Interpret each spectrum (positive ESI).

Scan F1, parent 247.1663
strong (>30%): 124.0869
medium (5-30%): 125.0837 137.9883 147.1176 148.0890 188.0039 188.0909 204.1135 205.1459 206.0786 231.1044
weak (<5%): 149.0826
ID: Best ion formula, uncertain: C12H19N6+. This scan alone may not settle the call. tR 10.0 min.
Peak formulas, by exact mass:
m/z 124.0869 C6H10N3+

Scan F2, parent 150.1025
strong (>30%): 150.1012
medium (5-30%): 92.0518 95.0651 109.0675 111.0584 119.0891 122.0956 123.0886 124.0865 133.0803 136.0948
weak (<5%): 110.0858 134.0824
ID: Best ion formula, uncertain: C8H12N3+. tR 10.0 min.

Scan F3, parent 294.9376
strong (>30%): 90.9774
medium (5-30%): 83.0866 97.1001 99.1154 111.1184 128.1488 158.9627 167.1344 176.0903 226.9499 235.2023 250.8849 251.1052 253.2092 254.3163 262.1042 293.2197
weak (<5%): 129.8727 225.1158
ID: Formula: undetermined. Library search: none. tR 10.0 min.

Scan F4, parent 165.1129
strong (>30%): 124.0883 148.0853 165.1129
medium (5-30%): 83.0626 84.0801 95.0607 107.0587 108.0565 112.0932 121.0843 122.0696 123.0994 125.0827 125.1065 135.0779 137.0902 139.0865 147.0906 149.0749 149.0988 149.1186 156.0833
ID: Composition C8H13N4+; not identified further. tR 10.0 min.

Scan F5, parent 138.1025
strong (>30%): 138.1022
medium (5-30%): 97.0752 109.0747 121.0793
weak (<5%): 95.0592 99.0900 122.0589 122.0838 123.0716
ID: Composition C7H12N3+; not identified further. This scan alone may not settle the call. tR 10.0 min.
Peak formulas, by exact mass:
m/z 138.1022 precursor
m/z 122.0838 C7H10N2+•
m/z 109.0747 C6H9N2+ (loss of CH3N)
m/z 97.0752 C5H9N2+ (loss of C2H3N)
m/z 95.0592 C5H7N2+ (loss of C2H5N)

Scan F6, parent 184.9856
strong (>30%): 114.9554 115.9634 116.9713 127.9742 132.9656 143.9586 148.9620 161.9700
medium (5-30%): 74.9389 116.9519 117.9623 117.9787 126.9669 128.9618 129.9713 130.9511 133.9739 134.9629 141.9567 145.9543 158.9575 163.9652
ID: Likely inorganic or metal-containing ion. tR 10.0 min.

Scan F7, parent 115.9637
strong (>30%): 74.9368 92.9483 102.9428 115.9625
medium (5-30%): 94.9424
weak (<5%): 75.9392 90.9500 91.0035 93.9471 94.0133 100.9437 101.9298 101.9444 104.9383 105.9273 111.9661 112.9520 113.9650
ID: Likely inorganic or metal-containing ion. tR 10.0 min.

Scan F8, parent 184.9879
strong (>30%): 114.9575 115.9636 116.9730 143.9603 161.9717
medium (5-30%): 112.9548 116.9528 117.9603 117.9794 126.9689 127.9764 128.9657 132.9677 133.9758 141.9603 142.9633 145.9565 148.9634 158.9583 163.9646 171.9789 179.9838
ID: Likely inorganic or metal-containing ion. tR 10.0 min.

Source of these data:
Source given for the study: Homo sapiens
Acquired on: maXis
Preparation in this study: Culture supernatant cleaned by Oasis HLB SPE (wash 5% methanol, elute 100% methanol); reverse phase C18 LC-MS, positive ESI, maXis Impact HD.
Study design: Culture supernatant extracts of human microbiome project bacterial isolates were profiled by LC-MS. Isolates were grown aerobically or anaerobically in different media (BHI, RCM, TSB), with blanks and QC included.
Run details: medium: brain heart infusion broth; extract: SPE, 100% methanol elution; strain: Streptococcus vestibularis F0396; method: C18 reverse phase, positive ESI, maXis Impact HD; material: culture supernatant; setting: aerobic
Dataset: HMP cultures full set
